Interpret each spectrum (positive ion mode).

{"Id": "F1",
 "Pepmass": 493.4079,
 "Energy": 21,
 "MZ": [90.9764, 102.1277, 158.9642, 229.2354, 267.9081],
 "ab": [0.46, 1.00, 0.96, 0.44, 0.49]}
Best ion formula, uncertain: C30H54NO4+. What was isolated is the M+1 isotope of that ion. Retention 1515 s.

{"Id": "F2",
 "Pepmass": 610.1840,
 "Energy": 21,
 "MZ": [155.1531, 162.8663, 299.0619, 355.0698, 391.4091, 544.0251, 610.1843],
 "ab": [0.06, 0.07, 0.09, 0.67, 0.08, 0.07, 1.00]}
Likely siloxane background ion. This scan alone may not settle the call. Confidence 0.93. Retention 1516 s.

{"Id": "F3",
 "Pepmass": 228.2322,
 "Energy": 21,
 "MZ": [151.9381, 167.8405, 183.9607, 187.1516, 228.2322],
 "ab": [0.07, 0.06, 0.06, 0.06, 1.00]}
Best ion formula, uncertain: C14H30NO+. This scan alone may not settle the call. Retention 1516 s.

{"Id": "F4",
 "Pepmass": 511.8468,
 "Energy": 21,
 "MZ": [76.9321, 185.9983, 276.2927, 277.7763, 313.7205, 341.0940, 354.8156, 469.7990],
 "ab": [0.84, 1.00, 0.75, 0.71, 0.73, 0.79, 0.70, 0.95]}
Likely inorganic or metal-containing ion. Confidence 0.65. Retention 1516 s.

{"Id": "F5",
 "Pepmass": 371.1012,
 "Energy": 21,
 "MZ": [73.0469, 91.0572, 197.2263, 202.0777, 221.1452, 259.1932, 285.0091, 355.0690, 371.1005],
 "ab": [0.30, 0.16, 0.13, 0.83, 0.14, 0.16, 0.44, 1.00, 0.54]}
Likely siloxane background ion. This scan alone may not settle the call. Confidence 0.93. Retention 1521 s.

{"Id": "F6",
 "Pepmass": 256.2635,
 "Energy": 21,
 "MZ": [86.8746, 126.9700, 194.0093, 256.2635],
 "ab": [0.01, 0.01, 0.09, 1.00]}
Best ion formula, uncertain: C16H34NO+. Retention 1517 s.

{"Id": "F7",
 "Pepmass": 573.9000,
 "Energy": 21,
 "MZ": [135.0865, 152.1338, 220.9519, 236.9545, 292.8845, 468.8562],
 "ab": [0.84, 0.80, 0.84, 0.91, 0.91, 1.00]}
Likely inorganic or metal-containing ion. Confidence 0.65. Retention 1516 s.

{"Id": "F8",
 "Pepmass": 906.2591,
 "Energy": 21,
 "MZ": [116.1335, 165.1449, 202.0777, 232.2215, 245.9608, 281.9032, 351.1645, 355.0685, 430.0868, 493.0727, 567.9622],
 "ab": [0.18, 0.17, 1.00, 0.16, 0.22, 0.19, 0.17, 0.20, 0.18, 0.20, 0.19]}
Likely siloxane background ion. This scan alone may not settle the call. Confidence 0.93. Retention 1521 s.

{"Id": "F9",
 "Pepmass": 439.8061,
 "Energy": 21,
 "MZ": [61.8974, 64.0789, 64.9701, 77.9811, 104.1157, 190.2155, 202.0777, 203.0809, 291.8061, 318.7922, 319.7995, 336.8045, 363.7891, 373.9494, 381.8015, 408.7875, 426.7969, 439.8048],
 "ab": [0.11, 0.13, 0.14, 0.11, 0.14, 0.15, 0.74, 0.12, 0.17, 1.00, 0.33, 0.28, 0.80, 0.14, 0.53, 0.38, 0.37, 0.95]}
Likely inorganic or metal-containing ion. Confidence 0.80. Retention 1520 s.

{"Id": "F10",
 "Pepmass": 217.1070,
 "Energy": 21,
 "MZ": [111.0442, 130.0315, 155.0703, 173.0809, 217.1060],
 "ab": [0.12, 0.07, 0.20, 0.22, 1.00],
 "ion": ["C6H7O2+ (loss of C4H10O3)", "", "C8H11O3+ (loss of C2H6O2)", "C8H13O4+ (loss of C2H4O)", "precursor"]}
Best ion formula, uncertain: C10H17O5+. Confidence 0.83. Retention 1516 s.
Ranked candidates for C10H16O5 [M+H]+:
  Lactone G (AA-DEG), O=C1CCCCC(=O)OCCOCCO1: 14%
  not listed: 86%

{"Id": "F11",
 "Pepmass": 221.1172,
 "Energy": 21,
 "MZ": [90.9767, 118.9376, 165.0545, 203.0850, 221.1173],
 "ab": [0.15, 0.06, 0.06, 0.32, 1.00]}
Best ion formula, uncertain: C13H17O3+. Possibly formed in the source. Retention 1517 s.

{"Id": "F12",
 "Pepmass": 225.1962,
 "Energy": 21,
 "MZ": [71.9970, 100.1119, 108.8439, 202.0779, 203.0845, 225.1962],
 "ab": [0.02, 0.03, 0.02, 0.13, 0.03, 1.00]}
Best ion formula, uncertain: C13H25N2O+. This scan alone may not settle the call. Retention 1519 s.

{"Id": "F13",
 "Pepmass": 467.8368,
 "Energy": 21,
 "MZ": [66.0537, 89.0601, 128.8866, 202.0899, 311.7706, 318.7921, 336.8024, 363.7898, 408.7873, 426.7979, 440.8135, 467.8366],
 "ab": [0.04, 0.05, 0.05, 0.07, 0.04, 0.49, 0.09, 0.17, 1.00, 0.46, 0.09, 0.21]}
Likely inorganic or metal-containing ion. Confidence 0.80. Retention 1518 s.

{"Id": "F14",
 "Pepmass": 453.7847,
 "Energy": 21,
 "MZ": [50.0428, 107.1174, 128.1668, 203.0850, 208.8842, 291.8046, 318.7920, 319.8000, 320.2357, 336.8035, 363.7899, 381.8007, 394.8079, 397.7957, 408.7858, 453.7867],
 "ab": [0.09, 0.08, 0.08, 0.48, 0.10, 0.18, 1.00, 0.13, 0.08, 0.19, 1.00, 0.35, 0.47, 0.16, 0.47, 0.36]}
Likely inorganic or metal-containing ion. Confidence 0.80. Retention 1518 s.

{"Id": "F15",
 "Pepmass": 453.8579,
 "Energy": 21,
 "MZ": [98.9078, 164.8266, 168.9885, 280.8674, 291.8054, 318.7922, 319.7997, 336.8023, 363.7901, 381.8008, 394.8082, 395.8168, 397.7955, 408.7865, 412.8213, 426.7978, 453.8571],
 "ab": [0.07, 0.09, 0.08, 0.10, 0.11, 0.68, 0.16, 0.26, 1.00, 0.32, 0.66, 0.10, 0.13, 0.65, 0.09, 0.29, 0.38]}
Likely inorganic or metal-containing ion. Confidence 0.80. The spectrum may be mixed. Retention 1516 s.

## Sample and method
Sample origin: Homo sapiens; human cytomegalovirus
MS platform: Thermo Orbitrap Exploris 240
This injection: strain: primary human foreskin fibroblasts (HFF); time: 72 hours post infection; treatment: HCMV infection with vehicle (water); material: cultured primary fibroblast cells; method: positive mode, reversed phase C18; sample source: Primary human fibroblast cells (HFF)
Data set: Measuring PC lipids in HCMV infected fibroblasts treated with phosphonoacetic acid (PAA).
